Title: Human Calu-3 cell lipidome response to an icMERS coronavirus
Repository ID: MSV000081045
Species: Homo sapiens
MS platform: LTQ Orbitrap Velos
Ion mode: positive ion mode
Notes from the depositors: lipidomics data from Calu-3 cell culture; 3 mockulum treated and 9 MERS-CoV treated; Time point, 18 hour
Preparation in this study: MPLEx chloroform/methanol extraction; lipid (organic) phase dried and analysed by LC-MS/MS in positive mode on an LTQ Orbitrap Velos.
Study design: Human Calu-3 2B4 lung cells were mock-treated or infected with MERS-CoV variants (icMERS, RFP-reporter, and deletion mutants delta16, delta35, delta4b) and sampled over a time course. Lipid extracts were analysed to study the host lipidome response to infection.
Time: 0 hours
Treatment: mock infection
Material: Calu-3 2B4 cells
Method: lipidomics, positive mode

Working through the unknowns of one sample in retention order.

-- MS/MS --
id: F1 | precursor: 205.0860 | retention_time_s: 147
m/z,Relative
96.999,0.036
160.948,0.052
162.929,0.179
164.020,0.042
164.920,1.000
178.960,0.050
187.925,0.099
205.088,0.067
Likely inorganic or metal-containing ion.

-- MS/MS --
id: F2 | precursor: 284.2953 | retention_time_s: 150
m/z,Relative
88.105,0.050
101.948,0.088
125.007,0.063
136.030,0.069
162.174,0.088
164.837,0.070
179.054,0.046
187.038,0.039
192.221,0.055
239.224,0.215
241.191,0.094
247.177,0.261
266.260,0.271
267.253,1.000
Ion formula probably C18H38NO+. A better scan would help confirm this.

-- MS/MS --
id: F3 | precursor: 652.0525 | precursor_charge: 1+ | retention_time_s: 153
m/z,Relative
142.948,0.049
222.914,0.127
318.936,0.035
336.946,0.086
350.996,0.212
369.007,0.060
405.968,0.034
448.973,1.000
Likely inorganic or metal-containing ion.

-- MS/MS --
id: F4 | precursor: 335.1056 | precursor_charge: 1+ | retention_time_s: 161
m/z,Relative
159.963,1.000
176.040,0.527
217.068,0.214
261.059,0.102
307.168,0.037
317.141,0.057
Composition C16H19N2O4S+; not identified further. A better scan would help confirm this. Much of the strong signal is not assigned to this ion.

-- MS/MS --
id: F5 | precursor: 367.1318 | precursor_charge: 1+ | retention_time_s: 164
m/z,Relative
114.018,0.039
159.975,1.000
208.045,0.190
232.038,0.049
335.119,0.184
Composition C17H23N2O5S+; not identified further. A better scan would help confirm this. Much of the strong signal is not assigned to this ion.

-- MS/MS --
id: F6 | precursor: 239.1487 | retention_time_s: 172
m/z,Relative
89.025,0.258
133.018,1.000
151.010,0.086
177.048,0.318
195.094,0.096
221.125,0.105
Composition C10H23O6+; not identified further. A better scan would help confirm this. Much of the strong signal is not assigned to this ion.

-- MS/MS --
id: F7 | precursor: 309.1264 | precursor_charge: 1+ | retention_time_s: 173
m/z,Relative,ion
128.053,0.222,C6H10NS+
136.076,0.107,C8H10NO+ (piece *NC(=O)Cc1ccccc1)
146.064,0.041,C6H12NOS+
174.058,1.000,C7H12NO2S+ (piece *CC1NC(C(=O)O)C(C)(C)S1)
177.102,0.172,C10H13N2O+
191.065,0.040,
263.121,0.205,C14H19N2OS+ (loss of CH2O2)
309.127,0.686,precursor
[M+H]+ of C15H20N2O3S, probably benzylpenilloic acid, CC1(C)SC(CNC(=O)Cc2ccccc2)NC1C(=O)O. Likely class: Carboxylic acids and derivatives.
Candidates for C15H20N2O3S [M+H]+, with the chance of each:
benzylpenilloic acid, CC1(C)SC(CNC(=O)Cc2ccccc2)NC1C(=O)O (0.78)
other (0.22)

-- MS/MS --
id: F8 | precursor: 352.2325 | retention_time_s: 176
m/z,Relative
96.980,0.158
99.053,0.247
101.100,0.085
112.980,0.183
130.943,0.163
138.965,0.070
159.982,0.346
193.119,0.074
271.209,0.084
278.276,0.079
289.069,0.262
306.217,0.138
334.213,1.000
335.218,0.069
Composition C16H34NO7+; not identified further. A better scan would help confirm this. Much of the strong signal is not assigned to this ion.
